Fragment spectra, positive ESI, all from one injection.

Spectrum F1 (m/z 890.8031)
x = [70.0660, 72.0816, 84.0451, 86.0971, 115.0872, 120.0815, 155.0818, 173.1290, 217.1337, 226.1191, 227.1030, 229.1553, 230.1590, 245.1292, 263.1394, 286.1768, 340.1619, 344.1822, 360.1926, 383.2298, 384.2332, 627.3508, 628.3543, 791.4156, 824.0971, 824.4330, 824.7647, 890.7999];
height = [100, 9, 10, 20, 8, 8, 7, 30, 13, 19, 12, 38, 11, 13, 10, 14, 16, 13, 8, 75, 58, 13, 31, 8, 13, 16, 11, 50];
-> Small ions: 173.1290 C8H17N2O2+, 155.0818 C7H11N2O2+, 120.0815 C8H10N+, 115.0872 C5H11N2O+, 86.0971 C5H12N+, 84.0451 C4H6NO+. Formula: undetermined. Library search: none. Observed at 12.7 min.

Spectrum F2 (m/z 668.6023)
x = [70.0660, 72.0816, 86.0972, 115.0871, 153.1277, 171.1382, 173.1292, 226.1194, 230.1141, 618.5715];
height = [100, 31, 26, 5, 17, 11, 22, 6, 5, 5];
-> Small ions: 173.1292 C8H17N2O2+, 171.1382 C10H19O2+, 153.1277 C10H17O+, 86.0972 C5H12N+. Formula: undetermined. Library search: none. Observed at 12.8 min.

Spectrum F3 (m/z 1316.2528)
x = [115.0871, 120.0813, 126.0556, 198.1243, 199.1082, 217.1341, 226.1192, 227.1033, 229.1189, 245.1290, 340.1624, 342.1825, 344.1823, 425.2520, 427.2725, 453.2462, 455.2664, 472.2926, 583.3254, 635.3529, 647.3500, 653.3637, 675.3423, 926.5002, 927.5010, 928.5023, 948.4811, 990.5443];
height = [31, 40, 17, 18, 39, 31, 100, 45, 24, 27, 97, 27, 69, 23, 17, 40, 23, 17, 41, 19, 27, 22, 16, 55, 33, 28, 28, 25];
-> Small ions: 126.0556 C6H8NO2+, 120.0813 C8H10N+, 115.0871 C5H11N2O+. Formula: undetermined. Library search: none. Observed at 12.8 min.

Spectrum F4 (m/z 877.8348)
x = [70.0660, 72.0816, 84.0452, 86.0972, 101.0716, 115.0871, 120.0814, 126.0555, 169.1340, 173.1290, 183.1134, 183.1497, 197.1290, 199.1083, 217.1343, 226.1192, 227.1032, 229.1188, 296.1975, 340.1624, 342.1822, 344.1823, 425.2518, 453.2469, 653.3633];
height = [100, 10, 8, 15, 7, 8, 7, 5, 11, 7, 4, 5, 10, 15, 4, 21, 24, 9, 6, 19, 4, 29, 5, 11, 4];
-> Small ions: 173.1290 C8H17N2O2+, 169.1340 C9H17N2O+, 120.0814 C8H10N+, 115.0871 C5H11N2O+, 101.0716 C4H9N2O+, 86.0972 C5H12N+, 84.0452 C4H6NO+. Formula: undetermined. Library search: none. Observed at 12.8 min.

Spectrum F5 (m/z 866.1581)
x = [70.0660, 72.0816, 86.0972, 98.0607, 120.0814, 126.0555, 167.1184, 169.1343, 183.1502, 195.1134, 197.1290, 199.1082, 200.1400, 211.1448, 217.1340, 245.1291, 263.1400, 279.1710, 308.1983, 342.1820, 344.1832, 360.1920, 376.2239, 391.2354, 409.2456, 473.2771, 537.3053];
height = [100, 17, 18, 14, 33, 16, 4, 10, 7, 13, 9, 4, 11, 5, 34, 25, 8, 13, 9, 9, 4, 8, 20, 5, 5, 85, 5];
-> Small ions: 169.1343 C9H17N2O+, 126.0555 C6H8NO2+, 120.0814 C8H10N+, 98.0607 C5H8NO+, 86.0972 C5H12N+. Formula: undetermined. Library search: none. Observed at 12.9 min.

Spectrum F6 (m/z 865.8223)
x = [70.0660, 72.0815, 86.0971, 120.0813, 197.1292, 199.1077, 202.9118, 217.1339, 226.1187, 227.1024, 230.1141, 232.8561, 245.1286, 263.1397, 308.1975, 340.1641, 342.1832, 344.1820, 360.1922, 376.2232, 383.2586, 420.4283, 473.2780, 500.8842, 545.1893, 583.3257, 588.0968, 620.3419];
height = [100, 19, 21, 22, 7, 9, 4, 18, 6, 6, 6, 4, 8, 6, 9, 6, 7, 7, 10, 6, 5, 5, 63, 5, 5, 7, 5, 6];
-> Small ions: 120.0813 C8H10N+, 86.0971 C5H12N+, 72.0815 C4H10N+. Formula: undetermined. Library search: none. Observed at 12.9 min.

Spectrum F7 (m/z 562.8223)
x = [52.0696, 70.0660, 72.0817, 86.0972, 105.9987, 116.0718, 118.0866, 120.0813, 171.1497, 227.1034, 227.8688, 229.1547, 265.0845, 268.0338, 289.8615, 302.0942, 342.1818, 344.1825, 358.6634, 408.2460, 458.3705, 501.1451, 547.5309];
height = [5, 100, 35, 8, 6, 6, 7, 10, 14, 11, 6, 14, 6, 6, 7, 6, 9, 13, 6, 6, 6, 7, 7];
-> Small ions: 171.1497 C9H19N2O+, 120.0813 C8H10N+, 118.0866 C5H12NO2+, 86.0972 C5H12N+. Formula: undetermined. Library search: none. Observed at 13.0 min.

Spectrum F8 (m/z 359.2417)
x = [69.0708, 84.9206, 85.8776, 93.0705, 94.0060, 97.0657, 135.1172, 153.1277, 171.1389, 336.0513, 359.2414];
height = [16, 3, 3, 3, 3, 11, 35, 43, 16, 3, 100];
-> Small ions: 153.1277 C10H17O+, 135.1172 C10H15+, 93.0705 C7H9+. Formula candidates: C17H36NaO6+ (score 0.11, explains 57%). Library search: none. Observed at 13.0 min.

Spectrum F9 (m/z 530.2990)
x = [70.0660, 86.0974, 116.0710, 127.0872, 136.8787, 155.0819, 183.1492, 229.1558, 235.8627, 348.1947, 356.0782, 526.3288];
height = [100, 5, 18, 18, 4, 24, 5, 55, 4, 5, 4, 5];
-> [M+H]+ of C27H39N5O6; a weak lead is CCC(C)C(NC(=O)C1CCCN1C(=O)C(Cc1ccccc1)NC(=O)C1CCCN1C(=O)CN)C(=O)O or something close to it. (p = 0.52). Observed at 13.1 min.
Ranked candidates for C27H39N5O6 [M+H]+: CC(C)CC(NC(=O)C1CCCN1C(=O)C(Cc1ccccc1)NC(=O)C1CCCN1C(=O)CN)C(=O)O (0.30) | CCC(C)C(NC(=O)C1CCCN1C(=O)C(Cc1ccccc1)NC(=O)C1CCCN1C(=O)CN)C(=O)O (0.21) | something else (0.49)
Fragment ions: 229.1558 C11H21N2O3+ | 183.1492 C10H19N2O+ | 155.0819 C7H11N2O2+ | 127.0872 C6H11N2O+ | 116.0710 C5H10NO2+ | 86.0974 C5H12N+ | 70.0660 C4H8N+

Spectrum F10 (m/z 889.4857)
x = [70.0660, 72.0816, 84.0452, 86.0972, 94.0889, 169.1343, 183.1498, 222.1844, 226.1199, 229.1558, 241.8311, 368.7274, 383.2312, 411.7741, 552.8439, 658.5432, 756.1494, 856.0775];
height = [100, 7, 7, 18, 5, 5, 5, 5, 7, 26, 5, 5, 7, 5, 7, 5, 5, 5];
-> Small ions: 86.0972 C5H12N+, 84.0452 C4H6NO+. Formula: undetermined. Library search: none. Observed at 13.1 min.

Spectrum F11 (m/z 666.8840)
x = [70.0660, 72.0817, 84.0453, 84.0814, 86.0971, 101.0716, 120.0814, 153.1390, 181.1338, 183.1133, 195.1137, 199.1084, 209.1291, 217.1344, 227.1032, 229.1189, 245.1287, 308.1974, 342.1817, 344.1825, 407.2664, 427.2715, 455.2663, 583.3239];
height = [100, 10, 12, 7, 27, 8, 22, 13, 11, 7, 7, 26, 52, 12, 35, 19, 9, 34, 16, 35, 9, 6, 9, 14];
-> Small ions: 153.1390 C9H17N2+, 120.0814 C8H10N+, 101.0716 C4H9N2O+, 86.0971 C5H12N+, 84.0814 C5H10N+. Formula: undetermined. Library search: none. Observed at 13.1 min.

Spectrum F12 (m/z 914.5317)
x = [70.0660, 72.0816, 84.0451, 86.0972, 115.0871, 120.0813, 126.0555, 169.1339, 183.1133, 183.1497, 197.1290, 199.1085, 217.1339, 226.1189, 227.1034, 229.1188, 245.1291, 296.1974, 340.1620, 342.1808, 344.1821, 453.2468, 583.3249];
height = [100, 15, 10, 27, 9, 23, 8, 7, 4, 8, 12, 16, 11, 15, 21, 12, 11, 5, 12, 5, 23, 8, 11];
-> Small ions: 169.1339 C9H17N2O+, 126.0555 C6H8NO2+, 120.0813 C8H10N+, 115.0871 C5H11N2O+, 86.0972 C5H12N+, 84.0451 C4H6NO+. Formula: undetermined. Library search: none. Observed at 13.1 min.

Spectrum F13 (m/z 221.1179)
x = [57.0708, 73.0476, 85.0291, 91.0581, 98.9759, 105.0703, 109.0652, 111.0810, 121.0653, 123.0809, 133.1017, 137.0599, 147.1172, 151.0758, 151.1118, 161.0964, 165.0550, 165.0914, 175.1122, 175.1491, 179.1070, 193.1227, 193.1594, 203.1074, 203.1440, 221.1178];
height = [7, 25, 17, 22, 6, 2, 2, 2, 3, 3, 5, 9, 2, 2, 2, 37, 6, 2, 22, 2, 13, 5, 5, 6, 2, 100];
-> Ion C13H17O3+, likely [M+H]+ of C13H16O3; structure open. (p = 0.77). Observed at 13.3 min.
Fragment ions: 221.1178 C13H17O3+ precursor | 203.1074 C13H15O2+ | 193.1227 C12H17O2+ | 179.1070 C11H15O2+ | 175.1122 C12H15O+ | 165.0914 C10H13O2+ | 165.0550 C9H9O3+ | 161.0964 C11H13O+ | 151.1118 C10H15O+ | 151.0758 C9H11O2+ | 147.1172 C11H15+ | 137.0599 C8H9O2+ | 133.1017 C10H13+ | 123.0809 C8H11O+ | 121.0653 C8H9O+ | 111.0810 C7H11O+ | 109.0652 C7H9O+ | 105.0703 C8H9+ | 85.0291 C4H5O2+ | 57.0708 C4H9+

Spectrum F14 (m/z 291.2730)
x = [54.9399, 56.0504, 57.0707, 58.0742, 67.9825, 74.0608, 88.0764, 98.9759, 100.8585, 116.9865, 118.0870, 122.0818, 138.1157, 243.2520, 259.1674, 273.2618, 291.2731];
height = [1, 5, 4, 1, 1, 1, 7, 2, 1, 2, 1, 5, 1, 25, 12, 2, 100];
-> Tentative composition C16H36NO3+. What was isolated is the M+1 isotope of that ion. Observed at 13.5 min.

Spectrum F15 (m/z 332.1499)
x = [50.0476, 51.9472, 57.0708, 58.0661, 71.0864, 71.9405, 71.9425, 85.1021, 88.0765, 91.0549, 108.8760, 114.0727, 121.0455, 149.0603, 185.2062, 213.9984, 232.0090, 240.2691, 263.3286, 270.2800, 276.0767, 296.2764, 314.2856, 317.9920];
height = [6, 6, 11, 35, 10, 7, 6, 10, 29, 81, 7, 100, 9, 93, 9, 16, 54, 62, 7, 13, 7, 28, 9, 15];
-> Tentative composition C18H22NO5+. Another ion of the same compound would help confirm this. Observed at 13.6 min.

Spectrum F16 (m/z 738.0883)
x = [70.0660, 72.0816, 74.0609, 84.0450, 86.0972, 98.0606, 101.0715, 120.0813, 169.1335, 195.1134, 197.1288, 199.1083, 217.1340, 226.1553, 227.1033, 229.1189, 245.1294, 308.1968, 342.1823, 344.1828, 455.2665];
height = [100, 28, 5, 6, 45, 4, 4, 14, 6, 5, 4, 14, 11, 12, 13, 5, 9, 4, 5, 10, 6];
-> Small ions: 120.0813 C8H10N+, 86.0972 C5H12N+, 84.0450 C4H6NO+. Formula: undetermined. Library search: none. Observed at 13.6 min.

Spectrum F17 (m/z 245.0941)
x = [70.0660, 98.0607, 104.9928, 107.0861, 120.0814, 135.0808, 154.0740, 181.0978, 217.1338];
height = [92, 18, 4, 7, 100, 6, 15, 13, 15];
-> Small ions: 135.0808 C9H11O+, 120.0814 C8H10N+, 107.0861 C8H11+, 98.0607 C5H8NO+. Formula: undetermined. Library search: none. Observed at 13.8 min.

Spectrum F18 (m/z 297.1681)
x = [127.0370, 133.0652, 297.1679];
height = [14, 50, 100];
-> Tentative composition C14H26NaO5+. Another ion of the same compound would help confirm this. (p = 0.76). Observed at 13.8 min.
Fragment ions: 297.1679 C14H26NaO5+ precursor | 133.0652 C9H9O+ | 127.0370 C4H8NaO3+

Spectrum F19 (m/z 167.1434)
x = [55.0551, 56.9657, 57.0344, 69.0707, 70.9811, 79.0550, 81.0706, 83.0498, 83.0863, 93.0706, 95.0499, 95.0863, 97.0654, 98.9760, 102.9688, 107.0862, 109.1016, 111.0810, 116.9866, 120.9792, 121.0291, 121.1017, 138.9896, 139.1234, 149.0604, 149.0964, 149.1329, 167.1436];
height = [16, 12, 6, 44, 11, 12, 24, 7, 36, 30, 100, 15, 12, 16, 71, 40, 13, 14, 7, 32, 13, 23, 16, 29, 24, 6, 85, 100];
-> Ion C11H19O+, likely [M+H]+ of C11H18O; structure open. (p = 0.76). Observed at 13.9 min.
Fragment ions: 167.1436 C11H19O+ precursor | 149.1329 C11H17+ | 121.1017 C9H13+ | 111.0810 C7H11O+ | 109.1016 C8H13+ | 107.0862 C8H11+ | 97.0654 C6H9O+ | 95.0863 C7H11+ | 95.0499 C6H7O+ | 93.0706 C7H9+ | 83.0863 C6H11+ | 83.0498 C5H7O+ | 81.0706 C6H9+ | 79.0550 C6H7+ | 69.0707 C5H9+ | 57.0344 C3H5O+ | 55.0551 C4H7+

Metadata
Sample origin: Pseudomonas frederiksbergensis
Acquired on: Q Exactive
Preparation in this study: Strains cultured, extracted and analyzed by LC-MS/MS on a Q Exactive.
Study design: Soil bacterial isolates from a citizen-science antibiotic discovery project were grown and extracted for LC-MS/MS. The dataset was used to mine non-ribosomal peptides by matching spectra to genomes. Runs are one per strain plus blanks or controls, with no treatment groups.
Strain: OS210
Data set: Tiny Earth JGI strains Batch 1
